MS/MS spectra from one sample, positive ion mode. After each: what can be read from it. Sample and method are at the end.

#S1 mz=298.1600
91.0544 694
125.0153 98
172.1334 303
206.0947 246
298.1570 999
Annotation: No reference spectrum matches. No formula scored well. Small ions: 172.1334 C9H18NO2+, 91.0544 C7H7+. It comes off at 2.5 min.

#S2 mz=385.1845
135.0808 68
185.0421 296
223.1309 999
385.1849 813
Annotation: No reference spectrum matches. Formula candidates: C17H30NaO8+ (score 0.14, explains 79%). Losses from the precursor: C6H10O5 to 223.1309. Small ions: 135.0808 C9H11O+. It comes off at 2.9 min.

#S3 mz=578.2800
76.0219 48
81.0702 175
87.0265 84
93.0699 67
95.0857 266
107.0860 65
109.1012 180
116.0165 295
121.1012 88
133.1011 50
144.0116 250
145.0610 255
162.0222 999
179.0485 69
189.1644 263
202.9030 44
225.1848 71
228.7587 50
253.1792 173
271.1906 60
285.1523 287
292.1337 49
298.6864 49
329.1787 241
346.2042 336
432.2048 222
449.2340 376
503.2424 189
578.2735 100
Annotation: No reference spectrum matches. No formula scored well. Small ions: 145.0610 C5H9N2O3+, 133.1011 C10H13+, 121.1012 C9H13+, 109.1012 C8H13+, 107.0860 C8H11+, 95.0857 C7H11+, 93.0699 C7H9+, 81.0702 C6H9+. It comes off at 3.0 min.

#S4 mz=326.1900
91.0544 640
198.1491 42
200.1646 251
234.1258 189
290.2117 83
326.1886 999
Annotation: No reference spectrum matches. Formula candidates: C16H28N3O2S+ (score 0.42, explains 60%). Small ions: 91.0544 C7H7+. It comes off at 3.1 min.

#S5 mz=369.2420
83.0492 201 C5H7O+
91.0544 105 C7H7+
123.0805 241 C8H11O+
135.0811 81 C9H11O+
137.0963 65 C9H13O+
152.0034 50
193.0956 51
193.9678 42
201.1277 47 C14H17O+
299.2366 56 C21H31O+
309.2211 111 C22H29O+
327.2322 999 C22H31O2+
339.2317 65 C23H31O2+
369.2422 565 C24H33O3+ (precursor)
Annotation: Tentatively Medroxyprogesterone acetate, CC(=O)OC1(C(C)=O)CCC2C3CC(C)C4=CC(=O)CCC4(C)C3CCC21C or a related isomer (C24H34O4, [M+H-H2O]+). It comes off at 3.8 min.
Candidates, with the chance of each: Medroxyprogesterone acetate, CC(=O)OC1(C(C)=O)CCC2C3CC(C)C4=CC(=O)CCC4(C)C3CCC21C as [M+H-H2O]+ 17%; CC(=O)OC1(C)C(=O)CCC2C3CC(C)C4=CC(=O)CCC4(C)C3CCC21C as [M+H-H2O]+ 6%; COC1=CC2=C(C=O)CC3C(CCC4(C)C(C(C)=O)=C(C)CC34)C2(C)CC1 as [M+H]+ 5%; Hexanorcucurbitacin F, CC(=O)C1C(O)CC2(C)C3CC=C4C(CC(O)C(O)C4(C)C)C3(C)C(=O)CC12C as [M+H-2H2O]+ 5%; CC(=O)C1=CCC2(C)C3CC=C4C(CCC(=O)C4(C)C)C3(C)C(=O)CC12C as [M+H]+ (in silico) 3%; none of these 64%

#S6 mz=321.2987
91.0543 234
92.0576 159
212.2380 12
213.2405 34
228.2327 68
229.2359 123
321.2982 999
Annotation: Ion formula C21H38NO+; adduct and structure open. What was isolated is the M+1 isotope of that ion. It comes off at 4.1 min.

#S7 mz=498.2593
79.0545 42 C6H7+
81.0701 157 C6H9+
93.0701 102 C7H9+
95.0855 160 C7H11+
107.0857 45 C8H11+
109.1012 82 C8H13+
120.9662 999
164.0085 983 C2H8NNaO4P+
335.2583 821 C21H35O3+
357.2397 276 C21H34NaO3+
455.2172 850 C21H37NaO7P+
498.2578 298 C23H42NNaO7P+ (precursor)
Annotation: Ion formula C23H42NNaO7P+; adduct and structure open. Likely class: Glycerophospholipids. It comes off at 4.8 min.

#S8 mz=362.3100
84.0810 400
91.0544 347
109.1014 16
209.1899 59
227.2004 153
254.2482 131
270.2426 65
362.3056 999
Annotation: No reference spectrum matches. No formula scored well. Small ions: 91.0544 C7H7+, 84.0810 C5H10N+. It comes off at 4.8 min.

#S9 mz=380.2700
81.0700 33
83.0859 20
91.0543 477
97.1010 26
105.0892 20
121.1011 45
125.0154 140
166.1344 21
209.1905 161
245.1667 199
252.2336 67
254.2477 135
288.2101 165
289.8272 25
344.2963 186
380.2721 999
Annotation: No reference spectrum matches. No formula scored well. Small ions: 121.1011 C9H13+, 97.1010 C7H13+, 91.0543 C7H7+, 81.0700 C6H9+. It comes off at 5.0 min.

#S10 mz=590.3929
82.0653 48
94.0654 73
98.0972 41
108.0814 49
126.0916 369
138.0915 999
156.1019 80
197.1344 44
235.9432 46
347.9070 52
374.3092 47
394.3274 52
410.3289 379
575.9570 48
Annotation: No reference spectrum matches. No formula scored well. Losses from the precursor: C6H12O6 to 410.3289. Small ions: 156.1019 C8H14NO2+, 138.0915 C8H12NO+, 126.0916 C7H12NO+, 94.0654 C6H8N+. It comes off at 5.0 min.

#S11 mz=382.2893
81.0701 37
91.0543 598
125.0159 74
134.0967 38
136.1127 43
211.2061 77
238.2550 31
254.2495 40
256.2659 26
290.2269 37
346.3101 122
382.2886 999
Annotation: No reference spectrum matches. No formula scored well. Small ions: 136.1127 C9H14N+, 134.0967 C9H12N+, 91.0543 C7H7+, 81.0701 C6H9+. It comes off at 5.1 min.

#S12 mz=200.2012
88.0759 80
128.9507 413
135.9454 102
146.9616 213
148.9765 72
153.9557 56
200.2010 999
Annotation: Ion formula C12H26NO+; adduct and structure open. It comes off at 5.1 min.

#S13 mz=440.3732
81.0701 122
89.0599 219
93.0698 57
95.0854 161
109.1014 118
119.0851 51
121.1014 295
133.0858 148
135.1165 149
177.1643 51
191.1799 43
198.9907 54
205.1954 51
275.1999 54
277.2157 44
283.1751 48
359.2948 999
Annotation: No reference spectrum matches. No formula scored well. Small ions: 135.1165 C10H15+, 133.0858 C6H13O3+, 121.1014 C9H13+, 119.0851 C9H11+, 109.1014 C8H13+, 95.0854 C7H11+, 93.0698 C7H9+, 89.0599 C4H9O2+, 81.0701 C6H9+. It comes off at 5.2 min.

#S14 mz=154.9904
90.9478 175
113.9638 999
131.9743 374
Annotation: Likely inorganic or metal-containing ion. It comes off at 5.3 min.

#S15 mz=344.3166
88.0759 999 C4H10NO+
106.0863 278 C4H12NO2+
283.2631 554 C18H35O2+
344.3160 443 C20H42NO3+ (precursor)
Annotation: Tentatively N,N-bis(2-hydroxyethyl)hexadecanamide, CCCCCCCCCCCCCCCC(=O)N(CCO)CCO or a related isomer (C20H41NO3, [M+H]+). Likely class: Fatty Acyls. It comes off at 5.4 min.
Candidates for C20H41NO3 [M+H]+, with the chance of each: N,N-bis(2-hydroxyethyl)hexadecanamide, CCCCCCCCCCCCCCCC(=O)N(CCO)CCO 65%; 2-(2-hydroxyethylamino)ethyl hexadecanoate, CCCCCCCCCCCCCCCC(=O)OCCNCCO (in silico) 4%; none of these 31%

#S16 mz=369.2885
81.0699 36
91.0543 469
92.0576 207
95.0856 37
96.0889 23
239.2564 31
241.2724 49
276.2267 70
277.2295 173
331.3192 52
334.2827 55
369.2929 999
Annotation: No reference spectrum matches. No formula scored well. Small ions: 95.0856 C7H11+, 91.0543 C7H7+, 81.0699 C6H9+. It comes off at 5.4 min.

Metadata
Species: Cucumis melo
Acquired on: Q Exactive
Study design: Melon roots were inoculated with Pseudomonas and Bacillus strains, including Bacillus velezensis FZB42 and mutants lacking lipopeptide or biofilm genes. Roots were sampled after 5 days in three root sections (start, middle, end) and compared with uninoculated controls.
Preparation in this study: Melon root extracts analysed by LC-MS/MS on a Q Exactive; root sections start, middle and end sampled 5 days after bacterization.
This injection: material: root, end section; treatment: uninoculated control; time: 5 days
Dataset: bacterized roots
Tags: Bacterized melon roots
